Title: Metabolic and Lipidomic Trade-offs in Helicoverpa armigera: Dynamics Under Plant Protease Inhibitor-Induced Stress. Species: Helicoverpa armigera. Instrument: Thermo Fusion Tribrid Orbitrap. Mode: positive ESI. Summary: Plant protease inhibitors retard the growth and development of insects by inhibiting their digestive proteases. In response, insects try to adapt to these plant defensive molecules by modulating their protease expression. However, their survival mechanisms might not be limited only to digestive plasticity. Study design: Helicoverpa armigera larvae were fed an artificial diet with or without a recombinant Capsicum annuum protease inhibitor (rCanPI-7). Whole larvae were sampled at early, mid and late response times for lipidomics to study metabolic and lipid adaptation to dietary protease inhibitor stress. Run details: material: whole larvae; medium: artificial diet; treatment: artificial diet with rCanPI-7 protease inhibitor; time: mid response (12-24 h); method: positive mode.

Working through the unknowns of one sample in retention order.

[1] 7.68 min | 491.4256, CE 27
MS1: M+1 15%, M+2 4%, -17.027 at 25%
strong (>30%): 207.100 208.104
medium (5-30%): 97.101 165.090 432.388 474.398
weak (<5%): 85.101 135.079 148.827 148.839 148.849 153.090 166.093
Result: Tentatively alpha-TOCHOPHERYL ACETATE, CC(=O)Oc1c(C)c(C)c2c(c1C)CCC(C)(CCCC(C)CCCC(C)CCCC(C)C)O2 or a related isomer (C31H52O3, [M+NH4]+). Likely class: Prenol lipids. What was isolated is the M+1 isotope of that ion.

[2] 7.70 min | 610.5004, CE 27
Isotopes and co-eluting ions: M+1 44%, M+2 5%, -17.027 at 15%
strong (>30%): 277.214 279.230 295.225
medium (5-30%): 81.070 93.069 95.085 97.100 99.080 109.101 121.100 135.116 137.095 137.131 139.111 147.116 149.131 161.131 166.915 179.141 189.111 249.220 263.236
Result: Ion C36H68NO6+, likely [M+NH4]+ of C36H64O6; structure open.
Peaks: 295.225 C18H31O3+ | 279.230 C18H31O2+ | 277.214 C18H29O2+ | 263.236 C18H31O+ | 249.220 C17H29O+ | 189.111 C9H17O4+ | 179.141 C12H19O+ | 161.131 C12H17+ | 149.131 C11H17+ | 147.116 C11H15+ | 139.111 C9H15O+ | 137.131 C10H17+ | 137.095 C9H13O+ | 135.116 C10H15+ | 121.100 C9H13+ | 109.101 C8H13+ | 99.080 C6H11O+ | 97.100 C7H13+ | 95.085 C7H11+ | 93.069 C7H9+ | 81.070 C6H9+

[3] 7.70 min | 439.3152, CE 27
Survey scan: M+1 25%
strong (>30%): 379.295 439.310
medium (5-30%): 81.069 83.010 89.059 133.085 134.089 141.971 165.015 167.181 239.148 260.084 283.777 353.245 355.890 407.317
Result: Tentative composition C27H44NaO3+. Likely class: Prenol lipids.
Peaks: 379.295 C25H40NaO+ loss of C2H4O2 | 83.010 C2H4NaO2+ | 81.069 C6H9+
Structure candidates for C27H44O3 [M+Na]+, most likely first: CC(=O)OCC=C(C)CCC=C(C)CCC(=O)C(C)CCC=C(C)CCC=C(C)C 0.12 | not listed 0.88
